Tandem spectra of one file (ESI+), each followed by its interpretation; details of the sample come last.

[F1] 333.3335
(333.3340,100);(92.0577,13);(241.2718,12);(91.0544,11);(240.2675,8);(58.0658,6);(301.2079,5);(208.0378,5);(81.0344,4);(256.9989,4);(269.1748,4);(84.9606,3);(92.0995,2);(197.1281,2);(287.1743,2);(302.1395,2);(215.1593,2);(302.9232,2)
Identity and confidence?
Unassigned. tR 951 s.

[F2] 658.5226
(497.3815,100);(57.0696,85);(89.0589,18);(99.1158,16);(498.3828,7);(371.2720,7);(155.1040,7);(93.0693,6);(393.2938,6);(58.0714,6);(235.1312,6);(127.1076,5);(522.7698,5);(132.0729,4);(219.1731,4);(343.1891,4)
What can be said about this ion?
Best ion formula, uncertain: C37H72NO8+. Class: Carboxylic acids and derivatives. tR 953 s.
Peak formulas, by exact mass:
57.0696 = C4H9+
93.0693 = C7H9+
99.1158 = C7H15+
219.1731 = C15H23O+
235.1312 = C14H19O3+
343.1891 = C21H27O4+
497.3815 = C29H53O6+ (loss of C8H19NO2)
Candidates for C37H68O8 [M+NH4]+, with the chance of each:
CCCCC(CC)C(=O)OCC(COC(=O)C(CC)CCCC)(COC(=O)C(CC)CCCC)COC(=O)C(CC)CCCC, p=0.43
CC(C)CCCCC(=O)OCC(COC(=O)CCCCC(C)C)(COC(=O)CCCCC(C)C)COC(=O)CCCCC(C)C, p=0.04
[3-octanoyloxy-2,2-bis(octanoyloxymethyl)propyl] octanoate, CCCCCCCC(=O)OCC(COC(=O)CCCCCCC)(COC(=O)CCCCCCC)COC(=O)CCCCCCC, p=0.04
CCCC(CCC)C(=O)OCC(COC(=O)C(CCC)CCC)(COC(=O)C(CCC)CCC)COC(=O)C(CCC)CCC, p=0.03
other, p=0.46

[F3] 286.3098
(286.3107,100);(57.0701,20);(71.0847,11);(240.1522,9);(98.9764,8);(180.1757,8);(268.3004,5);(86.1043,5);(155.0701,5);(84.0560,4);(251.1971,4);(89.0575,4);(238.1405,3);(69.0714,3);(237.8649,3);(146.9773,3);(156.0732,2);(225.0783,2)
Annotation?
Likely formula C18H39NO ([M+H]+, ion C18H40NO+). tR 953 s.

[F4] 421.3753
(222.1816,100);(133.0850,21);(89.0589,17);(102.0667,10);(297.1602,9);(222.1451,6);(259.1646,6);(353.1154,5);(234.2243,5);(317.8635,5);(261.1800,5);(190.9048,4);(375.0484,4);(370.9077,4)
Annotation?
Best ion formula, uncertain: C24H50N2NaO2+. This ion alone may not settle the call. tR 955 s.
Peak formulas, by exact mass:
222.1451 = C11H21NNaO2+ (loss of C13H29N)
222.1816 = C12H25NNaO+ (loss of C12H25NO)

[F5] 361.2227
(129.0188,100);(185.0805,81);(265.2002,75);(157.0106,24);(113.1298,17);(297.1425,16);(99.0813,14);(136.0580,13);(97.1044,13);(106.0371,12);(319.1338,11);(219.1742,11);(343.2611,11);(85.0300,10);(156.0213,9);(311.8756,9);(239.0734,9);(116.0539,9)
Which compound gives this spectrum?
Unassigned. tR 957 s.

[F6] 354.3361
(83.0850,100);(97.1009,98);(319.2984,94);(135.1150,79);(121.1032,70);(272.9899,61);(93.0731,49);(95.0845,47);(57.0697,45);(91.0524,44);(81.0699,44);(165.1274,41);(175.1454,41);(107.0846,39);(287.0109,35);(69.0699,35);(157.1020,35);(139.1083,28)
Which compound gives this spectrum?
Best ion formula, uncertain: C22H44NO2+. tR 958 s.

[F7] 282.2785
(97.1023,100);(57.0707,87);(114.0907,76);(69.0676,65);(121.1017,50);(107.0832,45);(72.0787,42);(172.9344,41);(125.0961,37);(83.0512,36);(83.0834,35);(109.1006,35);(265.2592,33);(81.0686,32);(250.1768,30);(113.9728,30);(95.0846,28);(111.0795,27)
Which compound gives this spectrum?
Composition C18H36NO+; not identified further. This scan alone may not settle the call. tR 961 s.

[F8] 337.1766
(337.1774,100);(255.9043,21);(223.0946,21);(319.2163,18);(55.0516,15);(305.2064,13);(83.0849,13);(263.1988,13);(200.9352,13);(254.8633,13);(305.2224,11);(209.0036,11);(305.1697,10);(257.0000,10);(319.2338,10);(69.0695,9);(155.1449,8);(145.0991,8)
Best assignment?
Composition C20H26NaO3+; not identified further. This ion alone may not settle the call. tR 962 s.

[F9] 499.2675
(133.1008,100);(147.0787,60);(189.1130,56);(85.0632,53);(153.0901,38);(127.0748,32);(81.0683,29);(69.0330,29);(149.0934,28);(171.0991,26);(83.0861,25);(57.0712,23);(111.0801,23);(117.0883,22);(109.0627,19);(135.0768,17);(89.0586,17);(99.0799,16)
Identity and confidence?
Candidate ion formulas, none certain: C30H35N4O3+ (96% of fragment height). tR 963 s.

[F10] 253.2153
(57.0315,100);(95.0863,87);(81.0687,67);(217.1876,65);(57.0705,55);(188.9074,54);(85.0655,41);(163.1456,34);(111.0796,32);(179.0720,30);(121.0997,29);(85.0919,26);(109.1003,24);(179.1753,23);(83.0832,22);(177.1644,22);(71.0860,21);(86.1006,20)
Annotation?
Best ion formula, uncertain: C16H29O2+. Much of the strong signal is not assigned to this ion. tR 966 s.

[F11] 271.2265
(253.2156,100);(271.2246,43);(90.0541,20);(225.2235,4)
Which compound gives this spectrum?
Best ion formula, uncertain: C16H31O3+. This scan alone may not settle the call. tR 967 s.
Peak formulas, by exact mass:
253.2156 = C16H29O2+ (loss of H2O)
271.2246 = C16H31O3+ precursor

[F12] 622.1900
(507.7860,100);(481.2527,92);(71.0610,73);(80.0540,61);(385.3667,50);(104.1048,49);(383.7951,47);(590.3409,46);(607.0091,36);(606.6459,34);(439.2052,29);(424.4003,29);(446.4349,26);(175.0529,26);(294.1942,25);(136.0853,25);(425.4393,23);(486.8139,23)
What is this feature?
No annotation. tR 969 s.

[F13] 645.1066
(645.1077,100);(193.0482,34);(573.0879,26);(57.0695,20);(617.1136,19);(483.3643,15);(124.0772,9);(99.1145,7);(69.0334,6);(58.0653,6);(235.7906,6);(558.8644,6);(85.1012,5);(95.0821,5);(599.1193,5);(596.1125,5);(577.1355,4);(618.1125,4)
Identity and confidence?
Losses from the precursor: CO to 617.1136. tR 970 s.

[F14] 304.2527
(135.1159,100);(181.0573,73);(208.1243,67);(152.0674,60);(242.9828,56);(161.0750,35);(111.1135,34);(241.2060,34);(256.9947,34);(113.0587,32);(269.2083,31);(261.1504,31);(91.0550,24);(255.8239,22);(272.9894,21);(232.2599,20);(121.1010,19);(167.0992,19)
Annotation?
Unknown. tR 971 s.

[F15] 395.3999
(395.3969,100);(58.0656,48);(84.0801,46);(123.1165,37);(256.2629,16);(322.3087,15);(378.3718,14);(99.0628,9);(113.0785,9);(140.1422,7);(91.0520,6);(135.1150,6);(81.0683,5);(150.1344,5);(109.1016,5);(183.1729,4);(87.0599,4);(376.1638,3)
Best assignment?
Tentatively N-(2,2,6,6-tetramethylpiperidin-4-yl)hexadecanamide, CCCCCCCCCCCCCCCC(=O)NC1CC(C)(C)NC(C)(C)C1 or a related isomer (C25H50N2O, [M+H]+). Class: Fatty Acyls. tR 971 s.
Peak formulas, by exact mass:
58.0656 = C3H8N+
81.0683 = C6H9+
84.0801 = C5H10N+
109.1016 = C8H13+
123.1165 = C9H15+
135.1150 = C10H15+
140.1422 = C9H18N+
183.1729 = C12H23O+
256.2629 = C16H34NO+ (loss of C9H17N)
322.3087 = C21H40NO+ (loss of C4H11N)
378.3718 = C25H48NO+ (loss of NH3)
395.3969 = C25H51N2O+ precursor
Candidates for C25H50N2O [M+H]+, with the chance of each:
N-(2,2,6,6-tetramethylpiperidin-4-yl)hexadecanamide, CCCCCCCCCCCCCCCC(=O)NC1CC(C)(C)NC(C)(C)C1, p=0.66
other, p=0.34

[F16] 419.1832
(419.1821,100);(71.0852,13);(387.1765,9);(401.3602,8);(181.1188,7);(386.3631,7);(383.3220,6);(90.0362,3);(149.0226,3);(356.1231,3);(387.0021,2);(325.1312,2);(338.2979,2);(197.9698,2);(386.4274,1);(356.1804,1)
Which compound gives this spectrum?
Best ion formula, uncertain: C24H28NaO5+. This ion alone may not settle the call. tR 973 s.

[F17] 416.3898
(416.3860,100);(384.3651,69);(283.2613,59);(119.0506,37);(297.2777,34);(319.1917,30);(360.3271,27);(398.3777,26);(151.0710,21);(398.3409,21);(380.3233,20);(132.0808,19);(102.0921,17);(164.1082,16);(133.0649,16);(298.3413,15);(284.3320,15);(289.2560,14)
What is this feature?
Losses from the precursor: H2O to 398.3777, CH4O to 384.3651, C4H8 to 360.3271. tR 974 s.

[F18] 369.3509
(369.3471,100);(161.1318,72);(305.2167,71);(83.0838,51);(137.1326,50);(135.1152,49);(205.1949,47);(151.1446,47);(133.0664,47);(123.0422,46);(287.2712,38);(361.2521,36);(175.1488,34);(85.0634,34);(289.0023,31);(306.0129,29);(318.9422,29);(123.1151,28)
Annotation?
Best ion formula, uncertain: C27H45+. tR 976 s.

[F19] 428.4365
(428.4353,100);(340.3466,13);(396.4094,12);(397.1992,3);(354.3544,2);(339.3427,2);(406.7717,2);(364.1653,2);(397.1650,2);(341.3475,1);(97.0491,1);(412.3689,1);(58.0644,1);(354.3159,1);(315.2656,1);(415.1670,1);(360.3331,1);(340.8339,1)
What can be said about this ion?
Losses from the precursor: CH4O to 396.4094. tR 976 s.

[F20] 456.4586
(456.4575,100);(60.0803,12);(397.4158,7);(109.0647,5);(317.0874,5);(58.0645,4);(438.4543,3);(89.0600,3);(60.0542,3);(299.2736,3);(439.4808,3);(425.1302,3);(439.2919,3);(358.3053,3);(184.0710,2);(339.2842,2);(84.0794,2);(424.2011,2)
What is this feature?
Unassigned. tR 977 s.

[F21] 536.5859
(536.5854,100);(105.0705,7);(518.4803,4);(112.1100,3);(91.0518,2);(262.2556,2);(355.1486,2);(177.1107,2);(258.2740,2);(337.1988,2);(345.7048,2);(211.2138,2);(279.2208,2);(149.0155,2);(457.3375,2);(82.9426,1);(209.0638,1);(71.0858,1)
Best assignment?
No confident match or formula. tR 979 s.

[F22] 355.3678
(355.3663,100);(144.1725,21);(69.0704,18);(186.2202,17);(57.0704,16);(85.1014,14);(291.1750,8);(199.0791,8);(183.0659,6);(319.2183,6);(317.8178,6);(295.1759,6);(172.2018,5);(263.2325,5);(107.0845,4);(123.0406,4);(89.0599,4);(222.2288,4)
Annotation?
Best ion formula, uncertain: C22H47N2O+. This scan alone may not settle the call. tR 980 s.

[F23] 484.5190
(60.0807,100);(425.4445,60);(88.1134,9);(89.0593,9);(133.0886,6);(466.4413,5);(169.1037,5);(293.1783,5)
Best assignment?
Losses from the precursor: C3H9N to 425.4445. Candidate ion formulas, none certain: C30H66N3O+ (54% of fragment height). tR 986 s.

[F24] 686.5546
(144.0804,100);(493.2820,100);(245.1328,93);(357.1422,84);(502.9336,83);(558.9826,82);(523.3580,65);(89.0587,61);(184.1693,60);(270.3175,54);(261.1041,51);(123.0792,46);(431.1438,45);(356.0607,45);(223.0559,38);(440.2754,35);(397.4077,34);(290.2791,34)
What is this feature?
Best ion formula, uncertain: C39H76NO8+. This scan alone may not settle the call. tR 987 s.

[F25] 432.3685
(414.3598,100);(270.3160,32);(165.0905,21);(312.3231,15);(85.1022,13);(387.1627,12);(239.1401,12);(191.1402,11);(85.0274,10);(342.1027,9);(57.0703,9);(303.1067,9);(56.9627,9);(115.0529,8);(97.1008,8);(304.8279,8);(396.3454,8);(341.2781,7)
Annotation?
Best ion formula, uncertain: C24H50NO5+. This scan alone may not settle the call. tR 990 s.

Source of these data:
Source: Mus musculus
Instrument: 6545 Q-TOF LC/MS
Material: bronchoalveolar lavage fluid
Latitude and longitude as deposited: 40.00 N, 83.02 W
Extract: chloroform-methanol-water (1:3:1)
Treatment: ARDS, LPS
Health: ARDS
Title: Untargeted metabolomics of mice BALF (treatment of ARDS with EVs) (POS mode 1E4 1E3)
Keywords: BALF, Mouse, ARDS, lung inflammation, Extracellular vesicles
